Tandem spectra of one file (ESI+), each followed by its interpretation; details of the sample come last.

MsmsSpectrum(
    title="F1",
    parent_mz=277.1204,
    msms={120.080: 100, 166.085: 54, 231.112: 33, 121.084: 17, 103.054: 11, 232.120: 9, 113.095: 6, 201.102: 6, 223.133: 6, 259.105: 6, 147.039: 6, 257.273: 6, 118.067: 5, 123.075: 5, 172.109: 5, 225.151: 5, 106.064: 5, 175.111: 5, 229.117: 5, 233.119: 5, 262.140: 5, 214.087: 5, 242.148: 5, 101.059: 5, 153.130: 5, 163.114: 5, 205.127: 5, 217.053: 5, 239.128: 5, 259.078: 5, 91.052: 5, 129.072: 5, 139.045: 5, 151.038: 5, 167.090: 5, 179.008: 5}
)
Ion C14H17N2O4+, likely [M+H]+ of C14H16N2O4; structure open. RT 2.6 min.
Annotated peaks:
- m/z 91.052 C7H7+
- m/z 101.059 C5H9O2+
- m/z 103.054 C8H7+
- m/z 106.064 C7H8N+
- m/z 113.095 C7H13O+
- m/z 120.080 C8H10N+
- m/z 123.075 C3H11N2O3+
- m/z 147.039 C4H7N2O4+
- m/z 151.038 C8H7O3+
- m/z 166.085 C9H12NO2+
- m/z 175.111 C12H15O+
- m/z 201.102 C12H13N2O+ (C2H4O3 lost)
- m/z 214.087 C13H12NO2+ (CH5NO2 lost)
- m/z 231.112 C13H15N2O2+ (CH2O2 lost)
- m/z 259.105 C14H15N2O3+ (H2O lost)

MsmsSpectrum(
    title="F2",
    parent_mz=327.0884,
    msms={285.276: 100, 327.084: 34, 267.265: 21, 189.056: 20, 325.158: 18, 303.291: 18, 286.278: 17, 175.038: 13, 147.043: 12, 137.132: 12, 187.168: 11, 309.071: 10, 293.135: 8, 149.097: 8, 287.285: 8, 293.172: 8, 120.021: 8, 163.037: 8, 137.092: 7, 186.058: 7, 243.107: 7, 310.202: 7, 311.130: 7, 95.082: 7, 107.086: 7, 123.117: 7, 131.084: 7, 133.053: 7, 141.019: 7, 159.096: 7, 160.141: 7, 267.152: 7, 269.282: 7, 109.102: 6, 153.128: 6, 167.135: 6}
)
Tentative composition C18H15O6+. A better scan would help confirm this. Much of the strong signal is not assigned to this ion. RT 2.6 min.

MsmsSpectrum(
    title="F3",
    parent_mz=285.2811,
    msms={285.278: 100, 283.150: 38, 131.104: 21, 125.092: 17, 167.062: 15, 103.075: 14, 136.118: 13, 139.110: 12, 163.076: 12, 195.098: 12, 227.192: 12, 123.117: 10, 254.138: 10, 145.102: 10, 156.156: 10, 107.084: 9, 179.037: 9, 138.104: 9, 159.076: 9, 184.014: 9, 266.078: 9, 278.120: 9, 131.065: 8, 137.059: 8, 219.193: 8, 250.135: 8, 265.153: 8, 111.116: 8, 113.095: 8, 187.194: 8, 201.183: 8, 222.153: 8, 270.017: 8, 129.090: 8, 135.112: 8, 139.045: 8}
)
Tentative composition C18H37O2+. A better scan would help confirm this. RT 2.6 min.

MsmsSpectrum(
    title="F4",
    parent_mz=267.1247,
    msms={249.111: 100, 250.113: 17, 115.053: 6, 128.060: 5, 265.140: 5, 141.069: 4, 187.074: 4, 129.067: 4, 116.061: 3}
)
Tentative composition C14H19O5+. A better scan would help confirm this. RT 2.7 min.
Annotated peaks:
- m/z 115.053 C9H7+
- m/z 141.069 C11H9+
- m/z 187.074 C12H11O2+ (C2H8O3 lost)
- m/z 249.111 C14H17O4+ (H2O lost)

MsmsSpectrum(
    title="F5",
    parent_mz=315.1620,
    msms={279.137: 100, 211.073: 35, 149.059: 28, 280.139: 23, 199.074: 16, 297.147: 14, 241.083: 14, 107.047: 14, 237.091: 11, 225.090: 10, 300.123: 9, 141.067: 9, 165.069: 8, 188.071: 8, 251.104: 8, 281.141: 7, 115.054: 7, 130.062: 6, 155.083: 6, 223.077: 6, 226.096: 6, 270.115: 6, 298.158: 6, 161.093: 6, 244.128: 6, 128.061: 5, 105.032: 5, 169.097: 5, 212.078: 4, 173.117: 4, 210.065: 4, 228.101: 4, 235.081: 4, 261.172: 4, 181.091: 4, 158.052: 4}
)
Likely metal adduct ion. RT 2.7 min.

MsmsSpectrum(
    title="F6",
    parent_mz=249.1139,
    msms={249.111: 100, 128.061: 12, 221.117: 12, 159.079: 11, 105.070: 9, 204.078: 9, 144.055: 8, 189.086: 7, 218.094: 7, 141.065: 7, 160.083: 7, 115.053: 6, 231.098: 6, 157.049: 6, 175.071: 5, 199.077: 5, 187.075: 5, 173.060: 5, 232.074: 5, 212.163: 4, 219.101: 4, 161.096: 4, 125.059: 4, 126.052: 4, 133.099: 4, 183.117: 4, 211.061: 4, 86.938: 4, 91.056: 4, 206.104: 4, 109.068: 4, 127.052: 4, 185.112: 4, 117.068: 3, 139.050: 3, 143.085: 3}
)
Tentative composition C14H17O4+. RT 2.7 min.
Annotated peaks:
- m/z 105.070 C8H9+
- m/z 115.053 C9H7+
- m/z 117.068 C9H9+
- m/z 125.059 C7H9O2+
- m/z 127.052 C10H7+
- m/z 133.099 C10H13+
- m/z 143.085 C11H11+
- m/z 157.049 C7H9O4+ (C7H8 lost)
- m/z 159.079 C11H11O+ (C3H6O3 lost)
- m/z 161.096 C11H13O+ (C3H4O3 lost)
- m/z 173.060 C11H9O2+ (C3H8O2 lost)
- m/z 187.075 C12H11O2+ (C2H6O2 lost)
- m/z 219.101 C13H15O3+ (CH2O lost)
- m/z 221.117 C13H17O3+ (CO lost)
- m/z 231.098 C14H15O3+ (H2O lost)
- m/z 249.111 precursor

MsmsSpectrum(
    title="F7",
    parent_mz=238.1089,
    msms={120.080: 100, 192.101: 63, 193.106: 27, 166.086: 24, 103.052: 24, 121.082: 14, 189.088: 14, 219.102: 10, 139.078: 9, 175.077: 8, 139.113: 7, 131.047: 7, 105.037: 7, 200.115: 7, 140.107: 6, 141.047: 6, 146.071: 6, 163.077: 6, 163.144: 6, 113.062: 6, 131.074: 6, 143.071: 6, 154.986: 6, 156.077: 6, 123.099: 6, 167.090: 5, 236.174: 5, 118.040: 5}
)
Tentatively N-lactoyl-phenylalanine, CC(O)C(=O)NC(Cc1ccccc1)C(=O)O or a related isomer (C12H15NO4, [M+H]+). RT 2.8 min.
Annotated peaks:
- m/z 103.052 C8H7+
- m/z 120.080 C8H10N+
- m/z 131.047 C9H7O+
- m/z 140.107 C8H14NO+ (C4H2O3 lost)
- m/z 143.071 C7H11O3+ (C5H5NO lost)
- m/z 166.086 C9H12NO2+ (C3H4O2 lost)
- m/z 192.101 C11H14NO2+ (CH2O2 lost)
Possible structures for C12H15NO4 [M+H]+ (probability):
- 0.22 N-lactoyl-phenylalanine, CC(O)C(=O)NC(Cc1ccccc1)C(=O)O
- 0.04 2-[(2-methoxyacetyl)amino]-3-phenylpropanoic acid, COCC(=O)NC(Cc1ccccc1)C(=O)O
- 0.74 something else

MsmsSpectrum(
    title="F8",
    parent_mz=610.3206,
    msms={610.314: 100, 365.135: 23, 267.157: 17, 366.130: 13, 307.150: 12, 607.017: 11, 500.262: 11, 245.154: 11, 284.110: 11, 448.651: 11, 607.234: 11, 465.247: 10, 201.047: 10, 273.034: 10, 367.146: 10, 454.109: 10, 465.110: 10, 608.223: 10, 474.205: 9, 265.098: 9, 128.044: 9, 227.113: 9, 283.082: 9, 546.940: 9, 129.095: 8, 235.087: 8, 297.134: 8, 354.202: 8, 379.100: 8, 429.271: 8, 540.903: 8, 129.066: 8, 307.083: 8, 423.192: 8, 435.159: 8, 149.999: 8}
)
Tentative composition C38H44NO6+. This ion alone may not settle the call. RT 2.8 min.
Annotated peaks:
- m/z 245.154 C16H21O2+
- m/z 265.098 C21H13+
- m/z 267.157 C15H23O4+
- m/z 284.110 C13H18NO6+
- m/z 307.150 C17H23O5+
- m/z 354.202 C22H28NO3+
- m/z 365.135 C22H21O5+
- m/z 366.130 C21H20NO5+
- m/z 423.192 C29H27O3+
- m/z 435.159 C29H23O4+
- m/z 610.314 precursor

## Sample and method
Organism or sample type: Homo sapiens
MS platform: maXis
Material: skin swab
Title: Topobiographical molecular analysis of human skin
